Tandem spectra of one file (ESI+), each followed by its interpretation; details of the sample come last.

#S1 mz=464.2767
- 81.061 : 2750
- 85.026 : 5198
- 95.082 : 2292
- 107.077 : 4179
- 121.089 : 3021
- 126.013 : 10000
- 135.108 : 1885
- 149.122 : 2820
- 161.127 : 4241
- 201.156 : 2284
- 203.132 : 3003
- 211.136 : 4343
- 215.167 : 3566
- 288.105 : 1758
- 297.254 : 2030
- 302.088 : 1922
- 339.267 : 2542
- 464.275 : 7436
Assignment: No annotation. Retention time: 0.6 min.

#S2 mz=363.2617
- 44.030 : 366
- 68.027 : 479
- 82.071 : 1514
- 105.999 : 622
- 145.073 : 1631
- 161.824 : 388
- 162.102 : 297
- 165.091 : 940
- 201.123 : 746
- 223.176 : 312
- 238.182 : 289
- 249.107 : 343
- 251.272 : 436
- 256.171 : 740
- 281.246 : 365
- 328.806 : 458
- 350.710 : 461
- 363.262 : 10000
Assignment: Ion formula C19H36N2NaO3+; adduct and structure open. This ion alone may not settle the call. Retention time: 0.9 min.

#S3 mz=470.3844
- 145.098 : 1543
- 165.127 : 732 "C11H17O+"
- 171.113 : 821
- 173.140 : 614
- 185.125 : 487
- 187.154 : 941
- 189.080 : 493
- 199.152 : 624
- 241.198 : 562
- 253.186 : 562
- 255.220 : 786
- 273.222 : 707
- 309.257 : 1512
- 363.306 : 720
- 381.314 : 6187 "C27H41O+"
- 381.404 : 630
- 399.326 : 10000 "C27H43O2+"
- 417.335 : 1300 "C27H45O3+"
Assignment: Tentatively 5beta-Bufol, CC(CCCC(C)(O)CO)C1CCC2C3C(O)CC4CC(O)CCC4(C)C3CC(O)C12C or a related isomer (C27H48O5, [M+NH4]+). Class: Steroids and steroid derivatives. Retention time: 0.8 min.
Structure candidates for C27H48O5 [M+NH4]+, most likely first: 5beta-Bufol, CC(CCCC(C)(O)CO)C1CCC2C3C(O)CC4CC(O)CCC4(C)C3CC(O)C12C (0.23); 5b-Cholestane-3a,7a,12a,23R,25-pentol, CC(CC(O)CC(C)(C)O)C1CCC2C3C(O)CC4CC(O)CCC4(C)C3CC(O)C12C (0.16); CC(CO)CC(O)CC(C)C1CCC2C3C(O)CC4CC(O)CCC4(C)C3CC(O)C12C (0.04); other (0.57)

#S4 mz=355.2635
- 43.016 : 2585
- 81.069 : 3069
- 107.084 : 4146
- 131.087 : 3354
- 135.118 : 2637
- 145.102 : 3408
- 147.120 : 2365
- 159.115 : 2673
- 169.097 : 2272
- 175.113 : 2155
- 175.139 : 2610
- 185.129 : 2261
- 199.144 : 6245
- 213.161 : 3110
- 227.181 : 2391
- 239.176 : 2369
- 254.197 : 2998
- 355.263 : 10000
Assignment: Ion formula C24H35O2+; adduct and structure open. Much of the strong signal is not assigned to this ion. Retention time: 0.8 min.

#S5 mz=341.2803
- 43.054 : 690 "C3H7+"
- 55.055 : 767 "C4H7+"
- 81.069 : 1771 "C6H9+"
- 83.085 : 2268 "C6H11+"
- 97.065 : 482 "C6H9O+"
- 97.099 : 931
- 100.111 : 2888 "C6H14N+"
- 107.089 : 450
- 121.103 : 1667
- 123.113 : 504
- 126.089 : 508
- 129.091 : 464 "C7H13O2+"
- 140.101 : 500
- 198.185 : 10000 "C12H24NO+"
- 202.211 : 336
- 216.196 : 5210
- 216.269 : 357
- 224.155 : 491
Assignment: [M+H]+ of C19H36N2O3; probably CUDA (internal standard), O=C(O)CCCCCCCCCCCNC(=O)NC1CCCCC1 or a near isomer. Class: Fatty Acyls. Retention time: 0.9 min.
Structure candidates for C19H36N2O3 [M+H]+, most likely first: CUDA (internal standard), O=C(O)CCCCCCCCCCCNC(=O)NC1CCCCC1 (0.86); other (0.14)

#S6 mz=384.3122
- 60.090 : 733
- 70.065 : 776 "C4H8N+"
- 85.029 : 10000 "C4H5O2+"
- 85.076 : 713
- 86.096 : 1194 "C5H12N+"
- 86.112 : 751
- 103.075 : 1948 "C5H11O2+"
- 109.097 : 1017
- 135.069 : 450
- 155.148 : 508
- 159.074 : 413
- 169.153 : 425
- 198.124 : 475
- 200.185 : 381
- 258.136 : 412
- 279.144 : 765
- 337.087 : 727
- 349.730 : 450
Assignment: Tentative composition C22H42NO4+. Retention time: 1.0 min.

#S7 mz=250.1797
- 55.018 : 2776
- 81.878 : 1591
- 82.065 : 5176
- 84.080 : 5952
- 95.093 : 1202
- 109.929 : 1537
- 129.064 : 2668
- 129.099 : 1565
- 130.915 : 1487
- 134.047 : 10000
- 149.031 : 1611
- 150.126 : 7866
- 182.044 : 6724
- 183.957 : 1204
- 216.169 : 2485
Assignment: Low-mass fragments fit 84.080 C5H10N+, 82.065 C5H8N+, 55.018 C3H3O+. Possible markers: 84.080 (lysine or pipecolate immonium). Retention time: 0.7 min.

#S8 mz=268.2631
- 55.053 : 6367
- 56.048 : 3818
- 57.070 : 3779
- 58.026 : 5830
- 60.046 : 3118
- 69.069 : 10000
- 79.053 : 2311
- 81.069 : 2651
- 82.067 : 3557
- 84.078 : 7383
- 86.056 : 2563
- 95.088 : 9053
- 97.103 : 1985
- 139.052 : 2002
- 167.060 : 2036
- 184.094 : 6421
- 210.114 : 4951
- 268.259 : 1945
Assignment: Low-mass fragments fit 81.069 C6H9+, 69.069 C5H9+, 57.070 C4H9+. Retention time: 1.1 min.

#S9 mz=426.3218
- 93.068 : 802
- 95.084 : 693
- 109.114 : 556
- 119.081 : 563
- 135.119 : 636
- 149.093 : 828
- 181.117 : 1019
- 199.146 : 900
- 213.165 : 1398
- 227.132 : 641
- 227.179 : 1151 "C17H23+"
- 245.149 : 972
- 261.187 : 621
- 273.180 : 571
- 295.236 : 580
- 319.238 : 657
- 355.260 : 10000 "C24H35O2+"
- 373.266 : 959
Assignment: [M+NH4]+ of C24H40O5; probably cholic acid, CC(CCC(=O)O)C1CCC2C3C(O)CC4CC(O)CCC4(C)C3CC(O)C12C or a near isomer. Class: Steroids and steroid derivatives. Retention time: 1.1 min.
Structure candidates for C24H40O5 [M+NH4]+, most likely first: cholic acid, CC(CCC(=O)O)C1CCC2C3C(O)CC4CC(O)CCC4(C)C3CC(O)C12C (0.15); 1beta,3alpha,7alpha-Trihydroxy-5beta-cholan-24-oic Acid, CC(CCC(=O)O)C1CCC2C3C(O)CC4CC(O)CC(O)C4(C)C3CCC12C (0.05); avicholic acid, CC(CCC(=O)O)C1C(O)CC2C3C(O)CC4CC(O)CCC4(C)C3CCC21C (0.04); CC(CCC(=O)O)C1CC(O)C2C3CCC4CC(O)CCC4(C)C3C(O)CC12C (0.03); other (0.73)

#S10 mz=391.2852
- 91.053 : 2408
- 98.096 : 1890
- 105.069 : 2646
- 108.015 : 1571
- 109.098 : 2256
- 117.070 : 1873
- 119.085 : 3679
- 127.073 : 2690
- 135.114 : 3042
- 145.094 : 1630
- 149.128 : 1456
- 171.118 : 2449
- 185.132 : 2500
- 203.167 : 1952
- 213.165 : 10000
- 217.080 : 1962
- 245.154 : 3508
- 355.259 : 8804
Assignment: Ion formula C24H39O4+; adduct and structure open. Retention time: 0.8 min.

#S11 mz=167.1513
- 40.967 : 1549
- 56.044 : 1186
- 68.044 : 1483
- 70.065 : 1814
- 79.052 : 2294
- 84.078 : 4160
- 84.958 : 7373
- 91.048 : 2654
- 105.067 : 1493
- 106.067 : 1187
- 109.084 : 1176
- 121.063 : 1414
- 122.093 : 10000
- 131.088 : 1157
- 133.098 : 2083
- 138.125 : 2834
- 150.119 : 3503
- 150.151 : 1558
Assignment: Losses from the precursor: C2H7N to 122.093. Retention time: 0.7 min.

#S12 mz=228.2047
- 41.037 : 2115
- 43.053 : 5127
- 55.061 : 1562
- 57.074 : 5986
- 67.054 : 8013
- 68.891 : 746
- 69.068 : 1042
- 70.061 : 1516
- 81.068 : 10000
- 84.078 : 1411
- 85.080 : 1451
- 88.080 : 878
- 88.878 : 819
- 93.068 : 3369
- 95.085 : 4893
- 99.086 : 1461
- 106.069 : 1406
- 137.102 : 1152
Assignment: Low-mass fragments fit 95.085 C7H11+. Retention time: 0.7 min.

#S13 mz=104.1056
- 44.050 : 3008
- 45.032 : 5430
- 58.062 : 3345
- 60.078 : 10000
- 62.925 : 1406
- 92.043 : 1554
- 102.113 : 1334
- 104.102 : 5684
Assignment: Losses from the precursor: C2H6O to 58.062, C3H9N to 45.032. Retention time: 0.7 min.

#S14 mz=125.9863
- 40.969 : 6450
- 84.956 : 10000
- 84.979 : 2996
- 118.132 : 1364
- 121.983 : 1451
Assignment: Likely inorganic or metal-containing ion. Retention time: 1.0 min.

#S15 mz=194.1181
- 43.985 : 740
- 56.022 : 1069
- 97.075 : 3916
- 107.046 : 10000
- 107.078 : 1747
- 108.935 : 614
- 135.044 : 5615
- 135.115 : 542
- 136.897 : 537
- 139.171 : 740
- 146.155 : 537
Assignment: Tentative composition C11H16NO2+. Much of the strong signal is not assigned to this ion. Retention time: 0.4 min.

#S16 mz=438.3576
- 67.050 : 580
- 81.070 : 635 "C6H9+"
- 105.073 : 589
- 113.095 : 786 "C7H13O+"
- 121.099 : 1026
- 145.102 : 1293
- 159.115 : 714
- 187.139 : 857
- 205.157 : 942 "C14H21O+"
- 213.167 : 1088
- 215.177 : 613
- 227.179 : 1592 "C17H23+"
- 239.183 : 1033
- 241.193 : 712
- 313.237 : 797 "C18H33O4+"
- 349.287 : 898 "C26H37+"
- 367.298 : 10000 "C26H39O+"
- 385.308 : 1672 "C26H41O2+"
Assignment: C26H48NO4+; most likely C26H44O4 as [M+NH4]+. No structure assigned. Class: Steroids and steroid derivatives. Retention time: 1.1 min.
Structure candidates for C26H44O4 [M+NH4]+, most likely first: CCC(=O)CCC(C)C1CCC2C3C(O)CC4CC(O)CCC4(C)C3CC(O)C12C (0.21); CC(C=O)CC(C)C1CCC2C3C(O)C(C)C4CC(O)CCC4(C)C3CC(O)C12C (0.05); CC(=O)CCCC(C)C1CCC2C3C(O)CC4CC(O)CCC4(C)C3CC(O)C12C (in silico) (0.05); Dihomoursodeoxycholic acid, CC(CCCCC(=O)O)C1CCC2C3C(O)CC4CC(O)CCC4(C)C3CCC12C (0.04); CCC(C=O)CC(C)C1CCC2C3C(O)CC4CC(O)CCC4(C)C3CC(O)C12C (0.04); other (0.61)

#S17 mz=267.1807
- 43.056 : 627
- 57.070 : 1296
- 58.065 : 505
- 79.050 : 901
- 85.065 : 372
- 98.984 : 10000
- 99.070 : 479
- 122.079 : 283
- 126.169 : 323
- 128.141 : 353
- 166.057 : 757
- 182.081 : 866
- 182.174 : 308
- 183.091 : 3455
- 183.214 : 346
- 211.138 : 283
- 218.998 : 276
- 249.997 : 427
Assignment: Low-mass fragments fit 58.065 C3H8N+, 57.070 C4H9+. Retention time: 1.2 min.

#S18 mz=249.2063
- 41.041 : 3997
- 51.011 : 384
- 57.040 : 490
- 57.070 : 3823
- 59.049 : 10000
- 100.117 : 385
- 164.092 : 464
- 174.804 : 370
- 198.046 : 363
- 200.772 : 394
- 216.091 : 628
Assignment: Low-mass fragments fit 59.049 C3H7O+, 57.070 C4H9+. Retention time: 0.8 min.

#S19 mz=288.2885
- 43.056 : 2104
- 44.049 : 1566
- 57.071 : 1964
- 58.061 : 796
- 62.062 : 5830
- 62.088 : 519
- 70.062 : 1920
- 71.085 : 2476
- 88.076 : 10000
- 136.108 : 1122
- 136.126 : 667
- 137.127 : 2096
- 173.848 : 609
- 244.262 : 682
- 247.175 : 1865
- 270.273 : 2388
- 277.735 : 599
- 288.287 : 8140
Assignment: Low-mass fragments fit 88.076 C4H10NO+, 71.085 C5H11+, 44.049 C2H6N+. Retention time: 0.9 min.

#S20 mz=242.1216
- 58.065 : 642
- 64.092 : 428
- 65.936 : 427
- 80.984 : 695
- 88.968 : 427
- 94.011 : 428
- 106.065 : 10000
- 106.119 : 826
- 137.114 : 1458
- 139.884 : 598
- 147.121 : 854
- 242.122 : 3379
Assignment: Low-mass fragments fit 106.065 C7H8N+, 58.065 C3H8N+. Formula candidates: C12H20NO2S+ (41% of fragment height). Retention time: 0.4 min.

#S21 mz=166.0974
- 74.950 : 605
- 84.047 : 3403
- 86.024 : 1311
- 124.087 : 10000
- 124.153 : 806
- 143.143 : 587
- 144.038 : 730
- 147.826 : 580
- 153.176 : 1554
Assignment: Losses from the precursor: C2H2O to 124.087. Retention time: 0.4 min.

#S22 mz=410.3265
- 81.069 : 2146 "C6H9+"
- 109.099 : 2098
- 133.099 : 1118
- 135.117 : 2069 "C10H15+"
- 147.114 : 1416
- 149.137 : 1750
- 161.132 : 1462 "C12H17+"
- 167.106 : 1192 "C10H15O2+"
- 201.162 : 1119
- 203.177 : 1206
- 215.177 : 1428
- 221.157 : 1300
- 229.194 : 1450
- 247.166 : 2100
- 261.178 : 1450
- 275.200 : 1918
- 339.268 : 1921 "C24H35O+"
- 357.278 : 10000 "C24H37O2+"
Assignment: C24H44NO4+; most likely C24H40O4 as [M+NH4]+. No structure assigned. Class: Steroids and steroid derivatives. Retention time: 1.1 min.
Structure candidates for C24H40O4 [M+NH4]+, most likely first: Hyodeoxycholic acid, CC(CCC(=O)O)C1CCC2C3CC(O)C4CC(O)CCC4(C)C3CCC12C (0.26); CC(CCC(=O)O)C1CCC2C3CCC4CCC(O)C(O)C4(C)C3CCC12C (0.06); CC(CCC(=O)O)C1CCC2C1C(C)CC1C2C(O)CC2CC(O)CCC21C (0.04); Deoxycholic acid, CC(CCC(=O)O)C1CCC2C3CCC4CC(O)CCC4(C)C3CC(O)C12C (0.04); CC(CCC(=O)O)C1CCC2C3CCC4CC(O)CCC4(C)C3C(O)CC12C (0.03); other (0.57)

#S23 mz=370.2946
- 41.038 : 2507 "C3H5+"
- 41.063 : 580
- 60.076 : 947
- 69.069 : 744
- 83.082 : 1345
- 84.079 : 583
- 85.028 : 10000 "C4H5O2+"
- 97.095 : 696
- 147.075 : 611
- 148.116 : 540
- 209.185 : 917
- 216.135 : 449
- 225.161 : 346
- 253.249 : 322
- 279.884 : 764
- 295.128 : 429
- 298.044 : 422
- 311.213 : 374
Assignment: Tentative composition C21H40NO4+. Retention time: 0.9 min.

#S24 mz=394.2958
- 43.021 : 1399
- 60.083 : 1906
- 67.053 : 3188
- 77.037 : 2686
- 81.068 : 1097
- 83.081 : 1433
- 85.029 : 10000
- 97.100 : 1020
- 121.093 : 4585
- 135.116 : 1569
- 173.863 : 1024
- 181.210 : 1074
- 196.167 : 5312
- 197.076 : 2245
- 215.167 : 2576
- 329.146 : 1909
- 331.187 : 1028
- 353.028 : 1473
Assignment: Tentative composition C23H40NO4+. Much of the strong signal is not assigned to this ion. Retention time: 0.9 min.

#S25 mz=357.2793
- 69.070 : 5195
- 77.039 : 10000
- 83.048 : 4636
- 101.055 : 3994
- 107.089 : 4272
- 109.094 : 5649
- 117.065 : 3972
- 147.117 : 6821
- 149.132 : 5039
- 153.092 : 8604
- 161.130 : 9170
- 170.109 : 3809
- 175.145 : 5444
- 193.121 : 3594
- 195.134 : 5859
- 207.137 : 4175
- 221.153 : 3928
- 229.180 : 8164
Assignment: Tentative composition C24H37O2+. Much of the strong signal is not assigned to this ion. Retention time: 1.2 min.

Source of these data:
Sample origin: Canis lupus familiaris
Method: LC-QTOF CSH column, positive mode, MS/MS
Material: ileum contents (pooled)
Study: Metabolomics Workbench ST000328 - GNPS - Primary metabolites at different points along dog gastrointestinal tract (CSH chromatography)
Accession: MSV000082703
